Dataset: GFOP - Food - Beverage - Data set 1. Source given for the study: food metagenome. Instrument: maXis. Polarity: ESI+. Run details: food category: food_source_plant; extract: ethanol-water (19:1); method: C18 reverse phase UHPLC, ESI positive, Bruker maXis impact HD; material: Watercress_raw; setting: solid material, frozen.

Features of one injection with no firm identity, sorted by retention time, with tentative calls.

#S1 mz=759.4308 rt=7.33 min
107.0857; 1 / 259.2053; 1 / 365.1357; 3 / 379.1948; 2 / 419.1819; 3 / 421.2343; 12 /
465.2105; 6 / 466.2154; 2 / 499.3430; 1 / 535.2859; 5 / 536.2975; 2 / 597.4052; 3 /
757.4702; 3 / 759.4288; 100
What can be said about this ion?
Tentative composition C40H64NaO12+. Confidence 0.87.
Fragment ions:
- m/z 759.4288 precursor
- m/z 499.3430 C31H47O5+
- m/z 465.2105 C22H34NaO9+
- m/z 421.2343 C25H34NaO4+
- m/z 379.1948 C15H32NaO9+
- m/z 365.1357 C20H22NaO5+
- m/z 259.2053 C18H27O+
- m/z 107.0857 C8H11+

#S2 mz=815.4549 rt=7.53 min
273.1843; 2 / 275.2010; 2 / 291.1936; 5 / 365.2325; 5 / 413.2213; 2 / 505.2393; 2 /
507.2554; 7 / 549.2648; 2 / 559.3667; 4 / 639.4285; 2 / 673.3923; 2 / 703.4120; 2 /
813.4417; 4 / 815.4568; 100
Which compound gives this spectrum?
Unassigned.

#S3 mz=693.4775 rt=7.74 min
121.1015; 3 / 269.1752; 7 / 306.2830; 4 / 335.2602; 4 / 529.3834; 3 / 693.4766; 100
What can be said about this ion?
Tentative composition C34H70NaO12+. Another ion of the same compound would help confirm this.

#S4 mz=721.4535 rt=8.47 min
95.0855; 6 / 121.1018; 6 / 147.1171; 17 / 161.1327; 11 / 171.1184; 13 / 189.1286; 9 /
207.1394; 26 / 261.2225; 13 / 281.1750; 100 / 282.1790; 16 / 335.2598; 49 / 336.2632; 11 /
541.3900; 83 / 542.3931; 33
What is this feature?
Precursor loses C6H12O6 to 541.3900. Fragments with one fitting formula: 161.1327 C12H17+, 147.1171 C11H15+, 121.1018 C9H13+, 95.0855 C7H11+.

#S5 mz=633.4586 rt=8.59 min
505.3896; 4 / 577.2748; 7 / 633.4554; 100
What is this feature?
Tentative composition C32H66NaO10+. Another ion of the same compound would help confirm this.

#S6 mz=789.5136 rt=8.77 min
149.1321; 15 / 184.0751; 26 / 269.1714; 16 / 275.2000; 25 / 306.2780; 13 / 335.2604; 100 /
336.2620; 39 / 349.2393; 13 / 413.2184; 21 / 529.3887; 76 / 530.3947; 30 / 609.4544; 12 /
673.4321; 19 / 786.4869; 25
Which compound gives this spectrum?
Tentative composition C41H75NO11P+. What was isolated is the M+1 isotope of that ion. Confidence 0.53.

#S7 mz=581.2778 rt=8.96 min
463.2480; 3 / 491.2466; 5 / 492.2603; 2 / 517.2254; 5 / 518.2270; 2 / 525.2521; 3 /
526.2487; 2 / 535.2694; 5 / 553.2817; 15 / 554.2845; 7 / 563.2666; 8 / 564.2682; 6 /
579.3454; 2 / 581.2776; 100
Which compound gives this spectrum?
Likely formula C34H36N4O5 ([M+H]+, ion C34H37N4O5+). Confidence 0.81.
Possible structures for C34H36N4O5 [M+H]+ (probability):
- 0.04 C=CC1=C(C)c2cc3nc(c4c5[nH]c(cc6[nH]c(cc1n2)C(C)C6CC)c(C)c5C(=O)OC4=O)C(CCC(=O)OC)C3C
- 0.04 CCC1=C(C=O)c2cc3[nH]c(c(C)c4nc(c5c6[nH]c(cc1n2)c(C)c6C(O)=C5)C(CCC(=O)O)C4C)c(C)c3C(C)O
- 0.04 C=Cc1c2[nH]c(c1C)C=C1NC(=C3CC(=O)OC(=O)c4c3[nH]c(c4C)C=c3[nH]c(c(C)c3CC)=C2)C(CCC(=O)O)C1C
- 0.88 other
Fragment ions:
- m/z 581.2776 precursor
- m/z 563.2666 C34H35N4O4+ (loss of H2O)
- m/z 553.2817 C33H37N4O4+ (loss of CO)
- m/z 535.2694 C33H35N4O3+ (loss of CH2O2)
- m/z 525.2521 C33H35NO5+•
- m/z 491.2466 C33H33NO3+•

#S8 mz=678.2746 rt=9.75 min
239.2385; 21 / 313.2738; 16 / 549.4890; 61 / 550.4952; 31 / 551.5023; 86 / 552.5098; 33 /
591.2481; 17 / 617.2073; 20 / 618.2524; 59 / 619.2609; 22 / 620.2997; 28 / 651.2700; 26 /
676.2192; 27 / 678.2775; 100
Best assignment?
Precursor loses C2H4O2 to 618.2524.

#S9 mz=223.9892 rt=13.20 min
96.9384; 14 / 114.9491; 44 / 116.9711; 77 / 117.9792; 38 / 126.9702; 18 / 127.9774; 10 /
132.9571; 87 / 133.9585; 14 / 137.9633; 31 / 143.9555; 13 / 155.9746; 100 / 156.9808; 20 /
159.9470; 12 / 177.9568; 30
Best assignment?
Reads as inorganic or metal-containing ion. Confidence 0.80.
